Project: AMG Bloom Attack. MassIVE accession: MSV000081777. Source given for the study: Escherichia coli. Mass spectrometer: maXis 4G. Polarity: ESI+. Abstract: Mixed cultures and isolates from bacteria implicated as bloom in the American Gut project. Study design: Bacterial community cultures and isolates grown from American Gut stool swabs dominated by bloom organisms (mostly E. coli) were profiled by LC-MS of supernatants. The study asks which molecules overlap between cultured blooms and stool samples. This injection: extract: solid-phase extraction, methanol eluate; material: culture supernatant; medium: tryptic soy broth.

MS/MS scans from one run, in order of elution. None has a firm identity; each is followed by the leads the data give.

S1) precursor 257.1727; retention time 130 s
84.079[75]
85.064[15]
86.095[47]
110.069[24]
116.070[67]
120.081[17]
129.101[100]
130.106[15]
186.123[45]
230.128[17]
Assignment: By mass alone: 120.081 C8H10N+, 86.095 C5H12N+. Possible markers: 120.081 (phenylalanine immonium), 86.095 (leucine or isoleucine immonium).

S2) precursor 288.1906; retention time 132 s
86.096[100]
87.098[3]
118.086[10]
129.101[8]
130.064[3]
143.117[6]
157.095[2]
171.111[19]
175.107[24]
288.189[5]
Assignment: [M+H]+ of C13H25N3O4; a weak lead is Ile-Gly-Val, CCC(C)C(N)C(=O)NCC(=O)NC(C(=O)O)C(C)C or something close to it. Class: Polypeptides.
Peaks:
m/z 288.189 C13H26N3O4+ precursor
m/z 175.107 C7H15N2O3+
m/z 171.111 C8H15N2O2+
m/z 143.117 C7H15N2O+
m/z 129.101 C6H13N2O+
m/z 118.086 C5H12NO2+
m/z 86.096 C5H12N+
Chance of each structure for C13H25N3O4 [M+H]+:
56% Ile-Gly-Val, CCC(C)C(N)C(=O)NCC(=O)NC(C(=O)O)C(C)C
6% Leu-Gly-Val, CC(C)CC(N)C(=O)NCC(=O)NC(C(=O)O)C(C)C
38% something else

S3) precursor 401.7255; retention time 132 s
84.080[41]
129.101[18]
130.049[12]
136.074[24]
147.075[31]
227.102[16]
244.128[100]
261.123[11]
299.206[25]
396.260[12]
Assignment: By mass alone: 147.075 C5H11N2O3+, 84.080 C5H10N+. Possible markers: 84.080 (lysine or pipecolate immonium).

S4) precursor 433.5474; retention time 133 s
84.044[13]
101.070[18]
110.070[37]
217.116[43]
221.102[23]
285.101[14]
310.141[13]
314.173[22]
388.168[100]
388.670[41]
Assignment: By mass alone: 101.070 C4H9N2O+.

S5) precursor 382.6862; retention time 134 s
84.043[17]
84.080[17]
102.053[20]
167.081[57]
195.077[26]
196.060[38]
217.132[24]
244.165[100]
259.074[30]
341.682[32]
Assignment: By mass alone: 102.053 C4H8NO2+, 84.080 C5H10N+. Possible markers: 84.080 (lysine or pipecolate immonium).

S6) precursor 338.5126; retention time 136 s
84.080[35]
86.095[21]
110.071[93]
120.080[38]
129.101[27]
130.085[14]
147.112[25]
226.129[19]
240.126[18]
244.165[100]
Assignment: By mass alone: 86.095 C5H12N+, 84.080 C5H10N+. Possible markers: 86.095 (leucine or isoleucine immonium), 84.080 (lysine or pipecolate immonium).

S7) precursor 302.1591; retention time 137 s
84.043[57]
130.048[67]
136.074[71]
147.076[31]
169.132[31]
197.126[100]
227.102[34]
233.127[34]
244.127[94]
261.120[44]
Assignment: Not annotated.

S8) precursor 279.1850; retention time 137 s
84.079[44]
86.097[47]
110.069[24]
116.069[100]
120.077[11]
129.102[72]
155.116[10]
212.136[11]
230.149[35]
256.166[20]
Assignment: By mass alone: 116.069 C5H10NO2+, 86.097 C5H12N+. Possible markers: 86.097 (leucine or isoleucine immonium).

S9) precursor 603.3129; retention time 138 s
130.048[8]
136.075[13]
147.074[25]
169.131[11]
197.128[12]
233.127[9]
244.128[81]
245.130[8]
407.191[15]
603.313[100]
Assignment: [M+H]+ of C29H42N6O8; probably CC(C)C(N)C(=O)N1CCCC1C(=O)NC(Cc1ccc(O)cc1)C(=O)N1CCCC1C(=O)NC(CCC(N)=O)C(=O)O or a near isomer. Class: Polypeptides.
Peaks:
m/z 603.313 C29H43N6O8+ precursor
m/z 244.128 C10H18N3O4+
m/z 233.127 C13H17N2O2+
m/z 197.128 C10H17N2O2+
m/z 136.075 C8H10NO+
Chance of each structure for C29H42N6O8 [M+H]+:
76% CC(C)C(N)C(=O)N1CCCC1C(=O)NC(Cc1ccc(O)cc1)C(=O)N1CCCC1C(=O)NC(CCC(N)=O)C(=O)O
24% something else

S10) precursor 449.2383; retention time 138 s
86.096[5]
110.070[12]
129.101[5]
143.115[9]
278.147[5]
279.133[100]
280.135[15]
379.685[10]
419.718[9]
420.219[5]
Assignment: Likely formula C22H32N4O6 ([M+H]+, ion C22H33N4O6+).
Peaks:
m/z 279.133 C14H19N2O4+
m/z 129.101 C6H13N2O+
m/z 110.070 C5H8N3+
m/z 86.096 C5H12N+

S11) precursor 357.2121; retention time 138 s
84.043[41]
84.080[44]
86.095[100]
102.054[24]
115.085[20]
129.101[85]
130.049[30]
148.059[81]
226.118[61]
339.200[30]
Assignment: Likely formula C16H28N4O5 ([M+H]+, ion C16H29N4O5+).
Peaks:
m/z 339.200 C16H27N4O4+ (loss of H2O)
m/z 226.118 C10H16N3O3+
m/z 130.049 C5H8NO3+
m/z 129.101 C6H13N2O+
m/z 115.085 C5H11N2O+
m/z 102.054 C4H8NO2+
m/z 86.095 C5H12N+
m/z 84.080 C5H10N+
m/z 84.043 C4H6NO+

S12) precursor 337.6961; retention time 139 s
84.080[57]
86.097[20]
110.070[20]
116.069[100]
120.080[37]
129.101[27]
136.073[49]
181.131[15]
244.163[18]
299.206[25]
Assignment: By mass alone: 116.069 C5H10NO2+, 86.097 C5H12N+, 84.080 C5H10N+. Possible markers: 86.097 (leucine or isoleucine immonium), 84.080 (lysine or pipecolate immonium).

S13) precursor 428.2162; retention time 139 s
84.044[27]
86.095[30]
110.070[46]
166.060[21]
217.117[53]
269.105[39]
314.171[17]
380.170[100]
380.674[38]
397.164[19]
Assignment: By mass alone: 86.095 C5H12N+. Possible markers: 86.095 (leucine or isoleucine immonium).

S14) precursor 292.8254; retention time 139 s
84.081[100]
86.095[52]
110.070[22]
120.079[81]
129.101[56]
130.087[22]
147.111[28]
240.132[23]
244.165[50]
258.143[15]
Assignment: By mass alone: 86.095 C5H12N+, 84.081 C5H10N+. Possible markers: 86.095 (leucine or isoleucine immonium), 84.081 (lysine or pipecolate immonium).

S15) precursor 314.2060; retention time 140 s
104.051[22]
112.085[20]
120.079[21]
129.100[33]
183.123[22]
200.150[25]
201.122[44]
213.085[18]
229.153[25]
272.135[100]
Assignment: Tentative composition C15H28N3O4+. Class: Carboxylic acids and derivatives. A better scan would help confirm this.
Peaks:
m/z 229.153 C11H21N2O3+ (loss of C4H7NO)
m/z 213.085 C9H13N2O4+
m/z 201.122 C9H17N2O3+
m/z 129.100 C6H13N2O+
m/z 120.079 C8H10N+
m/z 112.085 C5H10N3+

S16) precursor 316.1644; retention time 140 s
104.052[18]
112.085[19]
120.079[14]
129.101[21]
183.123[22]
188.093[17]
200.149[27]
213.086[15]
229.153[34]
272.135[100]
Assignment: Unassigned.

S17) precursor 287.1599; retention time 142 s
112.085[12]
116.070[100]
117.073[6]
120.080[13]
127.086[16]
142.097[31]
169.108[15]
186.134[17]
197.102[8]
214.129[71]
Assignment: By mass alone: 116.070 C5H10NO2+. Candidate ion formulas, none certain: C13H23N2O5+ (score 0.33, explains 88%).

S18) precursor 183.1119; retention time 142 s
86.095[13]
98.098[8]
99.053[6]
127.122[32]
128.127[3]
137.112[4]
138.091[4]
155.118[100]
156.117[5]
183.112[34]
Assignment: Likely formula C9H14N2O2 ([M+H]+, ion C9H15N2O2+).
Peaks:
m/z 183.112 C9H15N2O2+ precursor
m/z 155.118 C8H15N2O+ (loss of CO)
m/z 127.122 C7H15N2+ (loss of C2O2)
m/z 99.053 C4H7N2O+ (loss of C5H8O)
m/z 86.095 C5H12N+ (loss of C4H3NO2)
Chance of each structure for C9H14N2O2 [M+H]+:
25% Cyclo(dehydroala-Leu), C=C1NC(=O)C(CC(C)C)NC1=O
4% Brevibactin B, CC=C1NC(=O)C(C(C)C)NC1=O
71% something else

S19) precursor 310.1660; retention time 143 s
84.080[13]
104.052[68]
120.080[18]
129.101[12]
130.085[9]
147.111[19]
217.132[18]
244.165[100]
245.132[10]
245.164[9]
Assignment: Tentative composition C16H24NO5+. May be an in-source fragment.

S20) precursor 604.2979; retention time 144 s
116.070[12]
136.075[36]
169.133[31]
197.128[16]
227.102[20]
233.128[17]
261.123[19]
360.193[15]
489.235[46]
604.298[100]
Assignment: [M+H]+ of C29H41N5O9; probably beta-casochemotide-1, CC(C)C(NC(=O)C1CCCN1C(=O)C(N)Cc1ccc(O)cc1)C(=O)NC(CCC(=O)O)C(=O)N1CCCC1C(=O)O or a near isomer. Class: Polypeptides.
Peaks:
m/z 604.298 C29H42N5O9+ precursor
m/z 489.235 C24H33N4O7+
m/z 261.123 C14H17N2O3+
m/z 233.128 C13H17N2O2+
m/z 227.102 C10H15N2O4+
m/z 197.128 C10H17N2O2+
m/z 169.133 C9H17N2O+
m/z 136.075 C8H10NO+
m/z 116.070 C5H10NO2+
Chance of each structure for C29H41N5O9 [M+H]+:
78% beta-casochemotide-1, CC(C)C(NC(=O)C1CCCN1C(=O)C(N)Cc1ccc(O)cc1)C(=O)NC(CCC(=O)O)C(=O)N1CCCC1C(=O)O
22% something else

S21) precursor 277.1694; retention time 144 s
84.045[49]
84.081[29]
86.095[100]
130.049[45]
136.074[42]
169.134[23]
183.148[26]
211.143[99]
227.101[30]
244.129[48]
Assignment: By mass alone: 86.095 C5H12N+, 84.081 C5H10N+, 84.045 C4H6NO+. Possible markers: 86.095 (leucine or isoleucine immonium), 84.081 (lysine or pipecolate immonium), 84.045 (glutamate or glutamine fragment).

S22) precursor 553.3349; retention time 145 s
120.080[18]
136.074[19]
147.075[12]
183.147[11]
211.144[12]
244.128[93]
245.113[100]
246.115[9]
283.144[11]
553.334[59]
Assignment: [M+H]+ of C26H44N6O7; a weak lead is CC(C)CC(N)C(=O)N1CCCC1C(=O)NC(C(=O)N1CCCC1C(=O)NC(CCC(N)=O)C(=O)O)C(C)C or something close to it.
Peaks:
m/z 553.334 C26H45N6O7+ precursor
m/z 283.144 C17H19N2O2+
m/z 244.128 C10H18N3O4+
m/z 211.144 C11H19N2O2+
m/z 147.075 C5H11N2O3+
m/z 136.074 C8H10NO+
m/z 120.080 C8H10N+
Chance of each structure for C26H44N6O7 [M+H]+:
58% CC(C)CC(N)C(=O)N1CCCC1C(=O)NC(C(=O)N1CCCC1C(=O)NC(CCC(N)=O)C(=O)O)C(C)C
5% CCC(C)C(N)C(=O)N1CCCC1C(=O)NC(C(=O)N1CCCC1C(=O)NC(CCC(N)=O)C(=O)O)C(C)C (in silico)
37% something else

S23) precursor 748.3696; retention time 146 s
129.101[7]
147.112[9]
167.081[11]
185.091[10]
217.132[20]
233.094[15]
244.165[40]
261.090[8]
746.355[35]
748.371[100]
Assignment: [M+H]+ of C35H53N7O9S; probably CSCCC(NC(=O)C(N)CCC(=O)O)C(=O)N1CCCC1C(=O)NC(Cc1ccccc1)C(=O)N1CCCC1C(=O)NC(CCCCN)C(=O)O or a near isomer. Class: Polypeptides.
Peaks:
m/z 748.371 C35H54N7O9S+ precursor
m/z 244.165 C11H22N3O3+
m/z 217.132 C13H17N2O+
m/z 185.091 C8H13N2O3+
m/z 167.081 C8H11N2O2+
m/z 147.112 C6H15N2O2+
m/z 129.101 C6H13N2O+
Chance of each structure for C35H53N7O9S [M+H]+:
74% CSCCC(NC(=O)C(N)CCC(=O)O)C(=O)N1CCCC1C(=O)NC(Cc1ccccc1)C(=O)N1CCCC1C(=O)NC(CCCCN)C(=O)O
26% something else

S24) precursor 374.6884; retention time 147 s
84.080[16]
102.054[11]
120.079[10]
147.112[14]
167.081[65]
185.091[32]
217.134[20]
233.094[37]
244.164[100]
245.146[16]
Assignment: By mass alone: 102.054 C4H8NO2+, 84.080 C5H10N+. Possible markers: 84.080 (lysine or pipecolate immonium).

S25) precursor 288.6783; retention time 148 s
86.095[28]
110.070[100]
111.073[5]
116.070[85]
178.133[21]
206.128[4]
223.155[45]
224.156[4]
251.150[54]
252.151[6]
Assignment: By mass alone: 86.095 C5H12N+. Possible markers: 86.095 (leucine or isoleucine immonium).

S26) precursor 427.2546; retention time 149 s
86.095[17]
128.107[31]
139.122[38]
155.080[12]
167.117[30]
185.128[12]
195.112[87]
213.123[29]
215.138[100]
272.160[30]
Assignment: Likely formula C20H34N4O6 ([M+H]+, ion C20H35N4O6+).
Peaks:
m/z 272.160 C12H22N3O4+
m/z 215.138 C10H19N2O3+
m/z 213.123 C10H17N2O3+
m/z 195.112 C10H15N2O2+
m/z 185.128 C9H17N2O2+
m/z 167.117 C9H15N2O+
m/z 155.080 C7H11N2O2+
m/z 139.122 C8H15N2+
m/z 128.107 C7H14NO+
m/z 86.095 C5H12N+

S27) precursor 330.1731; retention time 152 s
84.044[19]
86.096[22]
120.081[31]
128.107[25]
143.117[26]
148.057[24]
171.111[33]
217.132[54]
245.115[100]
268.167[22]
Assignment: By mass alone: 120.081 C8H10N+, 86.096 C5H12N+, 84.044 C4H6NO+. Possible markers: 120.081 (phenylalanine immonium), 86.096 (leucine or isoleucine immonium), 84.044 (glutamate or glutamine fragment).

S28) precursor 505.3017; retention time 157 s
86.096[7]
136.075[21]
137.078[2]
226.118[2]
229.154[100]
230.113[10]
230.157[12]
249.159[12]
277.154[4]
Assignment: [M+H]+ of C26H40N4O6; a weak lead is CCC(C)C(NC(=O)C1CCCN1C(=O)C(NC(=O)C(N)Cc1ccc(O)cc1)C(C)CC)C(=O)O or something close to it. Class: Polypeptides.
Peaks:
m/z 249.159 C14H21N2O2+
m/z 230.113 C9H16N3O4+
m/z 229.154 C11H21N2O3+
m/z 136.075 C8H10NO+
m/z 86.096 C5H12N+
Chance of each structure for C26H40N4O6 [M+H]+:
38% CCC(C)C(NC(=O)C1CCCN1C(=O)C(NC(=O)C(N)Cc1ccc(O)cc1)C(C)CC)C(=O)O
3% CCC(C)C(NC(=O)C1CCCN1C(=O)C(CC(C)C)NC(=O)C(N)Cc1ccc(O)cc1)C(=O)O (in silico)
3% CCC(C)C(NC(=O)C(N)Cc1ccc(O)cc1)C(=O)N1CCCC1C(=O)NC(CC(C)C)C(=O)O (in silico)
56% something else

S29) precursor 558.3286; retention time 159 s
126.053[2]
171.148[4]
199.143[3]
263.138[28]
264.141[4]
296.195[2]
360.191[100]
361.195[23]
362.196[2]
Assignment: [M+H]+ of C29H43N5O6; probably CC(C)C(N)C(=O)NC(C(=O)N1CCCC1C(=O)N1CCCC1C(=O)NC(Cc1ccccc1)C(=O)O)C(C)C or a near isomer. Class: Polypeptides.
Peaks:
m/z 360.191 C19H26N3O4+
m/z 263.138 C14H19N2O3+
Chance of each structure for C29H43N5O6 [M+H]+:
79% CC(C)C(N)C(=O)NC(C(=O)N1CCCC1C(=O)N1CCCC1C(=O)NC(Cc1ccccc1)C(=O)O)C(C)C
21% something else

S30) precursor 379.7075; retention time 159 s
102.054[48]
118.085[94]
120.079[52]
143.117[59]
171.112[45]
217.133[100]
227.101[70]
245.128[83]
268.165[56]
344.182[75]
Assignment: By mass alone: 118.085 C5H12NO2+, 102.054 C4H8NO2+.

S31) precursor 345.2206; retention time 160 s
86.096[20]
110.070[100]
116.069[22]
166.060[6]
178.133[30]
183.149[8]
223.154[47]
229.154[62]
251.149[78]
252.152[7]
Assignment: Probably not a sample metabolite as such: magnesium adduct ion, MgC13H34N2O5Na+.

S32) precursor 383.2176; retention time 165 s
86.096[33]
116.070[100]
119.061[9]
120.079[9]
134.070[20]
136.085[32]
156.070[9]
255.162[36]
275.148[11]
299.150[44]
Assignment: By mass alone: 116.070 C5H10NO2+, 86.096 C5H12N+. Possible markers: 86.096 (leucine or isoleucine immonium). Candidate ion formulas, none certain: C19H31N2O6+ (score 0.20, explains 86%).

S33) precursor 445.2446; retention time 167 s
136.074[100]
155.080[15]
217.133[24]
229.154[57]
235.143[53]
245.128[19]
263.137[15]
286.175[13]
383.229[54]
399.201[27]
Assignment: Mass differences fit C2H6O to 399.201.

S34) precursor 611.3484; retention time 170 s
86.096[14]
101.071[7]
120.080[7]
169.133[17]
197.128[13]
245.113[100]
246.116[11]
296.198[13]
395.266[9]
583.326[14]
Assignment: By mass alone: 101.071 C4H9N2O+, 86.096 C5H12N+.
